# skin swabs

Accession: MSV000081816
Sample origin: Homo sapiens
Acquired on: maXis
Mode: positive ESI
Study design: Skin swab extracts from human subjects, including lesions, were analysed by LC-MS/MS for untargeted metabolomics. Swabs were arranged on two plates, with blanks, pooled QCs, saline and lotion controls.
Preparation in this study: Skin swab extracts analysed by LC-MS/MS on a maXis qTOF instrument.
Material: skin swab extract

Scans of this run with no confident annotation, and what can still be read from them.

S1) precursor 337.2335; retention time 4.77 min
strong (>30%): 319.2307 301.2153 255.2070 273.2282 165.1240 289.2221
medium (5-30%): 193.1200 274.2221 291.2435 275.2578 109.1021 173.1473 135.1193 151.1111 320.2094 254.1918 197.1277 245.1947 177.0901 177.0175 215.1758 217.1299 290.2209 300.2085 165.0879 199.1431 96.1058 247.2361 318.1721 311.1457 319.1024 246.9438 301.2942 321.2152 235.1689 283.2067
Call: The ion is C20H33O4+. This scan alone may not settle the call. Much of the strong signal is not assigned to this ion.

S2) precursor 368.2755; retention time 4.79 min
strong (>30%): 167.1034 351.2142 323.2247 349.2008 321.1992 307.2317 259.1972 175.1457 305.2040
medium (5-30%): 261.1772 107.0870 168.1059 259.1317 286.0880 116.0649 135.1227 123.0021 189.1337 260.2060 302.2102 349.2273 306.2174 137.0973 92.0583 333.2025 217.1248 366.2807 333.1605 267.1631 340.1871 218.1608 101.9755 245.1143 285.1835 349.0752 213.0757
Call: Ion formula probably C21H38NO4+. This scan alone may not settle the call. Much of the strong signal is not assigned to this ion.

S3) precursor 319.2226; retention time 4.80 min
strong (>30%): 319.2246 [precursor] 273.2210 [C19H29O+] 301.2184 [C20H29O2+] 255.2105 [C19H27+] 199.1468 [C15H19+]
medium (5-30%): 274.2238 147.1156 [C11H15+] 200.1516 217.1572 [C15H21O+] 195.1029 [C11H15O3+] 302.2215 227.1814 [C17H23+] 123.1190 193.1284 185.1297 157.1026 [C12H13+]
weak (<5%): 274.1870 201.1574 191.1046 [C12H15O2+] 212.2330 217.1174 107.0893 153.0904 [C9H13O2+] 203.1413 [C14H19O+] 133.1087 245.1574 275.2314 256.2171 317.2172 203.1061 [C13H15O2+] 121.1002 [C9H13+] 215.1455 263.1629 303.1922 213.1587 203.1814
Call: Ion formula probably C20H31O3+. Estimated probability 0.80.

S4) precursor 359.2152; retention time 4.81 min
strong (>30%): 359.2179 [precursor]
medium (5-30%): 341.2074 [C20H30NaO3+] 317.1685 [C17H26NaO4+] 357.2002 357.2500 221.1303 [C17H17+] 254.2468 287.2801 313.2479 252.2002 203.1770 161.0587
weak (<5%): 159.0813 [C11H11O+] 163.0761 [C10H11O2+] 285.1356 303.2274 [C18H32NaO2+] 123.1174 [C9H15+] 314.2110 342.2151 163.1498 [C12H19+] 319.2918
Call: Ion formula probably C20H32NaO4+. This scan alone may not settle the call. Estimated probability 0.74.

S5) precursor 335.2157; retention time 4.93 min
strong (>30%): 317.2086 [C15H29N2O5+] 271.2037 [C14H27N2O3+] 273.2201 [C14H29N2O3+] 287.2003
medium (5-30%): 299.2033 319.2320 289.2168 241.1971 290.2186 272.2060 165.1237 [C6H17N2O3+] 189.0918 [C12H13O2+] 318.2131 187.1493 [C14H19+] 259.1714 123.0822 [C8H11O+] 228.1811 311.1338 333.2165 191.1086 [C12H15O2+] 191.1449 [C13H19O+] 215.1410 [C10H19N2O3+] 255.2018 229.1983 291.2161 315.1971 197.0939 244.2224 186.9315 197.1471 321.0854 279.8399 301.2189 106.0748 253.1954 215.1098
Call: Ion formula probably C15H31N2O6+. This spectrum alone may not be enough to confirm it. Estimated probability 0.75.
Ranked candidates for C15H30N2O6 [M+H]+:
  CC(C)(CO)C(O)C(=O)NCCCNC(=O)C(O)C(C)(C)CO: 47%
  CC(C)(CO)CC(=O)NCC(O)CNC(=O)C(O)C(C)(C)CO: 4%
  not listed: 49%

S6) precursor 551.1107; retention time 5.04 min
strong (>30%): 193.0493 [C10H9O4+] 385.0893 149.0235 [C8H5O3+]
medium (5-30%): 533.1049 [C28H21O11+] 194.0515 150.0259 230.2498 341.0726 359.0757 [C18H15O8+]
weak (<5%): 133.0856 208.1345 432.2787 221.1360 177.1162 534.1033 206.0568 149.0536 387.1070 386.1265 386.0887 490.0789 193.0135 265.1651 536.3829 110.0385 89.0612 445.1480 193.0878 207.0671 518.6790 189.0142 135.0974 193.9654 371.2157
Call: [M+H]+ of C28H22O12; best candidate, uncertain: O=C(O)c1ccc(C(=O)OCCOC(=O)c2ccc(C(=O)OCCOC(=O)c3ccc(C(=O)O)cc3)cc2)cc1. This scan alone may not settle the call. Estimated probability 0.58.
Ranked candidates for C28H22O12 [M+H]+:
  O=C(O)c1ccc(C(=O)OCCOC(=O)c2ccc(C(=O)OCCOC(=O)c3ccc(C(=O)O)cc3)cc2)cc1: 58%
  not listed: 42%

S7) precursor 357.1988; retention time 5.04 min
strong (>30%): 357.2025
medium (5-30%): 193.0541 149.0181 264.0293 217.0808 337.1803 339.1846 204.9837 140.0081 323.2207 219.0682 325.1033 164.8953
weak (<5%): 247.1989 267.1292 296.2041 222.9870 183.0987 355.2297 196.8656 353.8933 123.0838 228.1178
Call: Ion formula probably C20H30NaO4+. This scan alone may not settle the call.

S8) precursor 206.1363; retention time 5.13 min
strong (>30%): 206.1393 [precursor]
medium (5-30%): 188.1297 [C9H18NO3+] 170.1181 [C9H16NO2+]
weak (<5%): 178.0595 132.9533
Call: [M+H]+ of C9H19NO4; best candidate, uncertain: Dexpanthenol, CC(C)(CO)C(O)C(=O)NCCCO. This scan alone may not settle the call. Estimated probability 0.58.
Ranked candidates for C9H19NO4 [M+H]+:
  Dexpanthenol, CC(C)(CO)C(O)C(=O)NCCCO: 58%
  CC(O)CNC(=O)C(O)C(C)(C)CO (in silico): 5%
  not listed: 37%
